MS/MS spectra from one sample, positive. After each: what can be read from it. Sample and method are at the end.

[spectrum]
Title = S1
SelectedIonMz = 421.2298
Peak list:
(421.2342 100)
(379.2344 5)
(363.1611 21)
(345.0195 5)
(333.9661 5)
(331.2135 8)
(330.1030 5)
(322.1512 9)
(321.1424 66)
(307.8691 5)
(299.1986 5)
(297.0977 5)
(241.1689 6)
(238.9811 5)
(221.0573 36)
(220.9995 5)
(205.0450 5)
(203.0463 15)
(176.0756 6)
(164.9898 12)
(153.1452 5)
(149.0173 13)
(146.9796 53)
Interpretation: [M+Na]+ of C18H39O7P; best candidate, uncertain: Tri(butoxyethyl)phosphate, CCCCOCCOP(=O)(OCCOCCCC)OCCOCCCC. Class: Organic phosphoric acids and derivatives. Estimated probability 0.64. tR 169 s.
Peak formulas, by exact mass: 299.1986 = C13H32O5P+ loss of C5H7NaO2 | 321.1424 = C12H27NaO6P+ loss of C6H12O | 421.2342 = precursor
Ranked candidates for C18H39O7P [M+Na]+: Tri(butoxyethyl)phosphate, CCCCOCCOP(=O)(OCCOCCCC)OCCOCCCC (68%) | none of these (32%)

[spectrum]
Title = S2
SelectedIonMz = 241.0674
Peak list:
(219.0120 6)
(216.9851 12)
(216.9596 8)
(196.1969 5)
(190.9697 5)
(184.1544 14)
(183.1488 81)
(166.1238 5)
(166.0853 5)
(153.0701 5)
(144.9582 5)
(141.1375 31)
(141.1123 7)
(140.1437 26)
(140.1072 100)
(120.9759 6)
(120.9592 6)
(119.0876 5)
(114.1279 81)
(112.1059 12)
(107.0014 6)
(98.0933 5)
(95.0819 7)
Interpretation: Formula: undetermined. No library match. tR 223 s.

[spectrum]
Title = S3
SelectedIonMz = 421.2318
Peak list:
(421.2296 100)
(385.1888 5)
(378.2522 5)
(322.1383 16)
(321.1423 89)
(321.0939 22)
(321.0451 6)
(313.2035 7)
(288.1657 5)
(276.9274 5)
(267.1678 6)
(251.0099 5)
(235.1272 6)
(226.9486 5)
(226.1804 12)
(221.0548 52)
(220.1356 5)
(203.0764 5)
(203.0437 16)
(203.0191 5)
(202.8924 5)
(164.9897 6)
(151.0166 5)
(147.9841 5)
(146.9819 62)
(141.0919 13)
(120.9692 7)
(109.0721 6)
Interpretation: [M+Na]+ of C18H39O7P; best candidate, uncertain: Tri(butoxyethyl)phosphate, CCCCOCCOP(=O)(OCCOCCCC)OCCOCCCC. Class: Organic phosphoric acids and derivatives. Estimated probability 0.58. tR 233 s.
Peak formulas, by exact mass: 120.9692 = C2H2O4P+ | 146.9819 = C2H5NaO4P+ | 203.0437 = C6H13NaO4P+ | 221.0548 = C6H15NaO5P+ | 321.1423 = C12H27NaO6P+ loss of C6H12O | 421.2296 = precursor
Ranked candidates for C18H39O7P [M+Na]+: Tri(butoxyethyl)phosphate, CCCCOCCOP(=O)(OCCOCCCC)OCCOCCCC (62%) | none of these (38%)

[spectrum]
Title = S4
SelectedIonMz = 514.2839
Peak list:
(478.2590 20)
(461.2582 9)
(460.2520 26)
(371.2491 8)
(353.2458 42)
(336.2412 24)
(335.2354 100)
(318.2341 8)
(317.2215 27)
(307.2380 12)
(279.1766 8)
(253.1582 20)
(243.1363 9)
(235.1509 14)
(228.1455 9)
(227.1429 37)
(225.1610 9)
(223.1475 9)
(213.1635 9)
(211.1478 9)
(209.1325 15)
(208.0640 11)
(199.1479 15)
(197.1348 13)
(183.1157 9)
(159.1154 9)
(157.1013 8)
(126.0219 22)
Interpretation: [M+H]+ of C26H43NO7S; best candidate, uncertain: 7-oxo-taurodeoxycholate, CC(CCC(=O)NCCS(=O)(=O)O)C1CCC2C3C(=O)CC4CC(O)CCC4(C)C3CC(O)C12C. Class: Steroids and steroid derivatives. Estimated probability 0.69. tR 243 s.
Peak formulas, by exact mass: 126.0219 = C2H8NO3S+ | 157.1013 = C12H13+ | 159.1154 = C12H15+ | 183.1157 = C14H15+ | 197.1348 = C12H21S+ | 199.1479 = C15H19+ | 208.0640 = C7H14NO4S+ | 209.1325 = C16H17+ | 211.1478 = C16H19+ | 213.1635 = C16H21+ | 223.1475 = C17H19+ | 227.1429 = C16H19O+ | 235.1509 = C15H23S+ | 243.1363 = C16H19O2+ | 253.1582 = C18H21O+ | 279.1766 = C17H27OS+ | 335.2354 = C24H31O+ loss of C2H13NO6S | 353.2458 = C24H33O2+ loss of C2H11NO5S | 460.2520 = C26H38NO4S+ loss of 3 H2O | 478.2590 = C26H40NO5S+ loss of 2 H2O
Ranked candidates for C26H43NO7S [M+H]+: 7-oxo-taurodeoxycholate, CC(CCC(=O)NCCS(=O)(=O)O)C1CCC2C3C(=O)CC4CC(O)CCC4(C)C3CC(O)C12C (69%) | none of these (31%)

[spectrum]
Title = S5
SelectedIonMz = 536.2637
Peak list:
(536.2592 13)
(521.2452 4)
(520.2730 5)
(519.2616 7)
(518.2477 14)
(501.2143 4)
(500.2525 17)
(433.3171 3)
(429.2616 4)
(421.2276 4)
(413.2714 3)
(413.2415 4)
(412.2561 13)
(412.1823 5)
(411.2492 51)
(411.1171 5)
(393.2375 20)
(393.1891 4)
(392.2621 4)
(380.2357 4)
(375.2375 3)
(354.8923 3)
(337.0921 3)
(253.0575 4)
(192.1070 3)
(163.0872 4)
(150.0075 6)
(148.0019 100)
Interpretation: [M+Na]+ of C26H43NO7S; a weak lead is CC(CCC(=O)NCCS(=O)(=O)O)C1CCC2C3C(O)CC4CC(O)CCC4(C)C3CC(=O)C12C or something close to it. Class: Steroids and steroid derivatives. Estimated probability 0.61. tR 243 s.
Peak formulas, by exact mass: 411.2492 = C24H36NaO4+ loss of C2H7NO3S | 412.2561 = C24H37NaO4+• | 536.2592 = precursor

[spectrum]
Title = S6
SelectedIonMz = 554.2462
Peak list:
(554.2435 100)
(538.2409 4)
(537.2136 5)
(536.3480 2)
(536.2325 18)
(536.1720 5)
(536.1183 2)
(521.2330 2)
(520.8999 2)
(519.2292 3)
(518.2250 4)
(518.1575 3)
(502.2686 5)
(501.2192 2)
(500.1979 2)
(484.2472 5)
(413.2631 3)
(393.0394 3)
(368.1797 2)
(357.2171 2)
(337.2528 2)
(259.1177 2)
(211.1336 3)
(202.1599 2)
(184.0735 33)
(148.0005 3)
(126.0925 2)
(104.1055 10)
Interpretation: Mass differences fit 2 H2O to 518.2250. Small ions: 104.1055 C5H14NO+. Often a marker: 104.1055 (choline); isomers are possible. Formula: undetermined. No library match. tR 261 s.

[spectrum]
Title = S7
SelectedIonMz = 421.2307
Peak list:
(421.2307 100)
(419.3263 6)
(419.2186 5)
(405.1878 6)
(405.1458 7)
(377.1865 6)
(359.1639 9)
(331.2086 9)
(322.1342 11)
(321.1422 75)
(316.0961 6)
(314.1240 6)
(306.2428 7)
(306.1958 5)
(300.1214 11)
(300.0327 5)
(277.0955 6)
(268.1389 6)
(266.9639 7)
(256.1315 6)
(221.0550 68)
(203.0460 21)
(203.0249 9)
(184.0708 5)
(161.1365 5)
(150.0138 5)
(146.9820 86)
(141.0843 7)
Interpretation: Likely Tri(butoxyethyl)phosphate, CCCCOCCOP(=O)(OCCOCCCC)OCCOCCCC (C18H39O7P, [M+Na]+). Class: Organic phosphoric acids and derivatives. A better scan would help confirm this. Estimated probability 0.73. tR 265 s.
Peak formulas, by exact mass: 146.9820 = C2H5NaO4P+ | 321.1422 = C12H27NaO6P+ loss of C6H12O | 421.2307 = precursor
Ranked candidates for C18H39O7P [M+Na]+: Tri(butoxyethyl)phosphate, CCCCOCCOP(=O)(OCCOCCCC)OCCOCCCC (73%) | tris[2-(2-methylpropoxy)ethyl] phosphate, CC(C)COCCOP(=O)(OCCOCC(C)C)OCCOCC(C)C (8%) | none of these (19%)

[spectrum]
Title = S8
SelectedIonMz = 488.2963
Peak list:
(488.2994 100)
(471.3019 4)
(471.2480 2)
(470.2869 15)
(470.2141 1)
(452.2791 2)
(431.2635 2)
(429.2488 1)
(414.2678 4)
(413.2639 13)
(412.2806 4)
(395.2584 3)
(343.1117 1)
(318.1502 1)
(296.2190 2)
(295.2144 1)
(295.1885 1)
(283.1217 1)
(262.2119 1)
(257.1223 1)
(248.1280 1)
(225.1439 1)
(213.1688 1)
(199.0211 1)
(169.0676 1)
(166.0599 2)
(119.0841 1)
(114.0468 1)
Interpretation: Likely glycocholic acid, CC(CCC(=O)NCC(=O)O)C1CCC2C3C(O)CC4CC(O)CCC4(C)C3CC(O)C12C or a close isomer (C26H43NO6, [M+Na]+). Class: Steroids and steroid derivatives. Estimated probability 0.84. tR 275 s.
Peak formulas, by exact mass: 119.0841 = C9H11+ | 199.0211 = C6H8NaO6+ | 225.1439 = C11H22NaO3+ | 248.1280 = C14H18NO3+ | 262.2119 = C15H29NNaO+ | 395.2584 = C26H35O3+ loss of H8NNaO3 | 413.2639 = C24H38NaO4+ loss of C2H5NO2 | 470.2869 = C26H41NNaO5+ loss of H2O | 488.2994 = precursor
Ranked candidates for C26H43NO6 [M+Na]+: CC(CCC(=O)NCC(=O)O)C1CCC2C3(O)CCC4CC(O)CCC4(C)C3CC(O)C12C (7%) | glycocholic acid, CC(CCC(=O)NCC(=O)O)C1CCC2C3C(O)CC4CC(O)CCC4(C)C3CC(O)C12C (7%) | CC(CCC(=O)NCC(=O)O)C1CCC2C3CC(O)C4CC(O)CCC4(C)C3CC(O)C12C (3%) | none of these (83%)

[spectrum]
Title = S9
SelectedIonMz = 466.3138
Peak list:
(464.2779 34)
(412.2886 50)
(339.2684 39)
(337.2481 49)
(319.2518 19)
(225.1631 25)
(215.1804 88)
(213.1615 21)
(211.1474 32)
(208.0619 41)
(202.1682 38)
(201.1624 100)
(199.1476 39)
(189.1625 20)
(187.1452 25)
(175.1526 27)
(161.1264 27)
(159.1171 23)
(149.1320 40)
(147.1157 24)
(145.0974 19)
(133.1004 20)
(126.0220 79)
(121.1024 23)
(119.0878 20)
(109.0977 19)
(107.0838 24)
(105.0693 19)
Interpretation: Composition C26H44NO6+; not identified further. A better scan would help confirm this. tR 282 s.

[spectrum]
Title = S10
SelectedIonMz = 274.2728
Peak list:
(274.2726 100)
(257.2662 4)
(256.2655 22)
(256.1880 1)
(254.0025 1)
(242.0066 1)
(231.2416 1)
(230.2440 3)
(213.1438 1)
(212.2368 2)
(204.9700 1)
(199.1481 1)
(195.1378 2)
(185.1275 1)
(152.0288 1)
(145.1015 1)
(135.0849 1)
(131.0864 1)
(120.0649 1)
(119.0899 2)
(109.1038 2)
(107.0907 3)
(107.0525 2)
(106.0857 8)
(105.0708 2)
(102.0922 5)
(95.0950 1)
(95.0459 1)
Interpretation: Tentative composition C16H36NO2+. tR 287 s.

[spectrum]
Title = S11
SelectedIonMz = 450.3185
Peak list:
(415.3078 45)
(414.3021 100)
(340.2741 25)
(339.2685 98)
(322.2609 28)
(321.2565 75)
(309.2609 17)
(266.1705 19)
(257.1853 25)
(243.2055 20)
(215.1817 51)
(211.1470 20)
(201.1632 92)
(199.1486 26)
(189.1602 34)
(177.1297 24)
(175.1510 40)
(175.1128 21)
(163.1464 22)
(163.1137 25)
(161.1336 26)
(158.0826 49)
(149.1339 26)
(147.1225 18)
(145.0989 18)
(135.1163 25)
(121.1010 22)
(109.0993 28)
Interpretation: Likely Glycoursodeoxycholic acid, CC(CCC(=O)NCC(=O)O)C1CCC2C3C(O)CC4CC(O)CCC4(C)C3CCC12C (C26H43NO5, [M+H]+). tR 300 s.

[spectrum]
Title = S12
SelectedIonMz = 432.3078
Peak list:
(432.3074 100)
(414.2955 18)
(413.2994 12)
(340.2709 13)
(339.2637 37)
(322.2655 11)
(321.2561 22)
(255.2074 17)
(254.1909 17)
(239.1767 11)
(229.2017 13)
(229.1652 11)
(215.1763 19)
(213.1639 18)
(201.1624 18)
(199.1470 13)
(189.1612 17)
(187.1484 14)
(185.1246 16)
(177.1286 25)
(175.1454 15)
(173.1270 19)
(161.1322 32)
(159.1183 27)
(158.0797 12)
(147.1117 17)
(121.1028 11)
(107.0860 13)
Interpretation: Tentative composition C26H42NO4+. A better scan would help confirm this. tR 303 s.

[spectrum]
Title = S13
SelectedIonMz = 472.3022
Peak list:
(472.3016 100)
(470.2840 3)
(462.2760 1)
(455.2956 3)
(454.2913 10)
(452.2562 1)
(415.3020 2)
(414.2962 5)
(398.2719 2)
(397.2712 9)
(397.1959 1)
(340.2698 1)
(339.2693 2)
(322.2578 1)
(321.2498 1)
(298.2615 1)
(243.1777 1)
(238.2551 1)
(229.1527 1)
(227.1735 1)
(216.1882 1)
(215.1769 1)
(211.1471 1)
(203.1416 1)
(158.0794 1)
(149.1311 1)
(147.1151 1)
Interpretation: [M+Na]+ of C26H43NO5; best candidate, uncertain: glycodeoxycholic acid, CC(CCC(=O)NCC(=O)O)C1CCC2C3CCC4CC(O)CCC4(C)C3CC(O)C12C. Class: Steroids and steroid derivatives. Estimated probability 0.60. tR 306 s.
Peak formulas, by exact mass: 149.1311 = C11H17+ | 211.1471 = C16H19+ | 322.2578 = C16H36NO5+ loss of C10H7Na | 339.2693 = C24H35O+ loss of C2H8NNaO4 | 397.2712 = C24H38NaO3+ loss of C2H5NO2 | 454.2913 = C26H41NNaO4+ loss of H2O | 472.3016 = precursor
Ranked candidates for C26H43NO5 [M+Na]+: glycodeoxycholic acid, CC(CCC(=O)NCC(=O)O)C1CCC2C3CCC4CC(O)CCC4(C)C3CC(O)C12C (60%) | CC(CCC(=O)NCC(=O)O)C1CCC2C3C(O)CC4CCCCC4(C)C3CC(O)C12C (in silico) (3%) | none of these (37%)

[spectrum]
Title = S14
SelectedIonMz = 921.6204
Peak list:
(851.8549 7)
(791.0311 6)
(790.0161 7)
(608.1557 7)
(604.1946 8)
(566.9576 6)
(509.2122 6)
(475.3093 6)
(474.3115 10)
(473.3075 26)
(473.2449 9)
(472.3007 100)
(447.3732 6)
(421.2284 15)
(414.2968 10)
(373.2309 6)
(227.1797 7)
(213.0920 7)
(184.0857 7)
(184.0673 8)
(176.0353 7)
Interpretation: Tentative composition C52H86N2NaO10+. Another ion of the same compound would help confirm this. Estimated probability 0.89. tR 309 s.
Peak formulas, by exact mass: 213.0920 = C14H13O2+ | 227.1797 = C17H23+ | 447.3732 = C31H47N2+

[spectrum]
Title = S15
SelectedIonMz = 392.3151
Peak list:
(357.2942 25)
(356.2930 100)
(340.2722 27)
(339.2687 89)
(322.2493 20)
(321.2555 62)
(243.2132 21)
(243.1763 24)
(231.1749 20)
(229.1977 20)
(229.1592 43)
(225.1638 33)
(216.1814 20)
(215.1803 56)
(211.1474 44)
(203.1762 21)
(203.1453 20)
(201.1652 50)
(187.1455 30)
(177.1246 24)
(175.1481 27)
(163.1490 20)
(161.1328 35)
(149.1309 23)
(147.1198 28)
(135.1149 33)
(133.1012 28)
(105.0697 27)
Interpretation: [M+H]+ of C24H41NO3; a weak lead is CC(CCC(N)=O)C1CCC2C3CCC4CC(O)CCC4(C)C3CC(O)C12C or something close to it. tR 310 s.

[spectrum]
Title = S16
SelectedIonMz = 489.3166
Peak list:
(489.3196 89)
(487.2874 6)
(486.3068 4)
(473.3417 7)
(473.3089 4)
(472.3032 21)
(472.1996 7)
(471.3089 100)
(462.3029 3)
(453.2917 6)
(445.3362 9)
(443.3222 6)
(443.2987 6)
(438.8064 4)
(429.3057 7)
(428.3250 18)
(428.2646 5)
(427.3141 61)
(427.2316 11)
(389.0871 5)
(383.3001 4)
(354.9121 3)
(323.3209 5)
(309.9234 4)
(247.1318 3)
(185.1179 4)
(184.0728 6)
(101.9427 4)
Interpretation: C27H46NaO6+; most likely C27H46O6 as [M+Na]+. No structure assigned. Class: Steroids and steroid derivatives. A better scan would help confirm this. Estimated probability 0.86. tR 314 s.
Peak formulas, by exact mass: 427.3141 = C26H44NaO3+ loss of CH2O3 | 428.3250 = C26H45NaO3+• | 471.3089 = C27H44NaO5+ loss of H2O | 489.3196 = precursor

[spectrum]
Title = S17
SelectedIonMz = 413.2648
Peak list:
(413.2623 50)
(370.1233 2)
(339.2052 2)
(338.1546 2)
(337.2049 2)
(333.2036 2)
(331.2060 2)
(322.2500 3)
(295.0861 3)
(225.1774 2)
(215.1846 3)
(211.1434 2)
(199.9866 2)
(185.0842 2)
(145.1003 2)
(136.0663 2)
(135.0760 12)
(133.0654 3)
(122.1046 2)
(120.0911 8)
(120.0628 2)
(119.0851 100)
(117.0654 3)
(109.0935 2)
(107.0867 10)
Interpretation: Composition C24H38NaO4+; not identified further. Class: Steroids and steroid derivatives. A better scan would help confirm this. Estimated probability 0.93. tR 323 s.
Peak formulas, by exact mass: 119.0851 = C9H11+ | 413.2623 = precursor
Ranked candidates for C24H38O4 [M+Na]+: 3a,7k-chenodeoxy-cholic-acid, CC(CCC(=O)O)C1CCC2C3C(=O)CC4CC(O)CCC4(C)C3CCC12C (8%) | Apocholic acid, CC(CCC(=O)O)C1CCC2=C3CCC4CC(O)CCC4(C)C3CC(O)C21C (5%) | 12-Ketolithocholic acid, CC(CCC(=O)O)C1CCC2C3CCC4CC(O)CCC4(C)C3CC(=O)C12C (4%) | none of these (83%)

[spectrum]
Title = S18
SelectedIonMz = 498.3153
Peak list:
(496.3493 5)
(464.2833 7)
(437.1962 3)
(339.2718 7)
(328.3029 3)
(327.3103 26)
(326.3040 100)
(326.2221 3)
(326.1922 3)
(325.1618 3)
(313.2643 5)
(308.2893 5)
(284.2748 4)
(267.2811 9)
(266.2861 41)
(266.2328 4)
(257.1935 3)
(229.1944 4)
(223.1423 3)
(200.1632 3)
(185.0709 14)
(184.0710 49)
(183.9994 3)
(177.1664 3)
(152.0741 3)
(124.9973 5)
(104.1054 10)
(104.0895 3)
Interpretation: C23H49NO8P+; most likely C23H48NO8P as [M+H]+. No structure assigned. A better scan would help confirm this. Estimated probability 0.84. tR 334 s.
Peak formulas, by exact mass: 104.1054 = C5H14NO+ | 184.0710 = C9H12O4+• | 326.3040 = C20H40NO2+ loss of C3H9O6P

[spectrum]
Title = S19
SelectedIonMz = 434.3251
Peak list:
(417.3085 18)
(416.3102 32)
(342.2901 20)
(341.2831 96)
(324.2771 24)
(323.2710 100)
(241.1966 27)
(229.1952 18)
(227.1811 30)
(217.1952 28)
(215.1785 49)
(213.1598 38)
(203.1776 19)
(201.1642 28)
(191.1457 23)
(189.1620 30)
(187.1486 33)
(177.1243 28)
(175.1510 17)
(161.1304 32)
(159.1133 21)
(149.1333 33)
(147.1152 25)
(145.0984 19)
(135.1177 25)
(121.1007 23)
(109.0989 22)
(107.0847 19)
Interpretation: [M+H]+ of C26H43NO4; best candidate, uncertain: Glycolithocholic acid, CC(CCC(=O)NCC(=O)O)C1CCC2C3CCC4CC(O)CCC4(C)C3CCC12C. Class: Steroids and steroid derivatives. A better scan would help confirm this. Estimated probability 0.60. tR 344 s.
Peak formulas, by exact mass: 107.0847 = C8H11+ | 121.1007 = C9H13+ | 147.1152 = C11H15+ | 187.1486 = C14H19+ | 189.1620 = C14H21+ | 201.1642 = C15H21+ | 203.1776 = C15H23+ | 215.1785 = C16H23+ | 217.1952 = C16H25+ | 229.1952 = C17H25+ | 323.2710 = C24H35+ loss of C2H9NO4 | 341.2831 = C24H37O+ loss of C2H7NO3 | 342.2901 = C24H38O+•
Ranked candidates for C26H43NO4 [M+H]+: Glycolithocholic acid, CC(CCC(=O)NCC(=O)O)C1CCC2C3CCC4CC(O)CCC4(C)C3CCC12C (60%) | CC(CCC(=O)O)C1CCC2C3CCC4CC(OC(=O)CN)CCC4(C)C3CCC12C (4%) | none of these (36%)

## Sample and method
Source given for the study: animalia
Instrument: maXis
Preparation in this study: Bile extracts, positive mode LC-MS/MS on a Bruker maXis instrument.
Method: positive mode LC-MS/MS, maXis
Material: bile
Dataset: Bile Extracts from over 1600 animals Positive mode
Keywords: Bile Acids, Animals, Bile Salts
